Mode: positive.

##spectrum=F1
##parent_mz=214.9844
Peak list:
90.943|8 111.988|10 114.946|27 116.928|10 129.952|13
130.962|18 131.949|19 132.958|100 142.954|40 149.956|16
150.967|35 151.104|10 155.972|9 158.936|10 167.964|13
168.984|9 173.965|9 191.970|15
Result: Likely inorganic or metal-containing ion. This scan alone may not settle the call. (p = 0.78). Eluted at 0.0 min.

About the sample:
Acquired on: impact
This injection: material: sea surface water; extract: C18 solid-phase filter; method: injection 20 uL
Dataset: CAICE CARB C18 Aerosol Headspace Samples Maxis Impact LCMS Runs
Keywords: CAICE
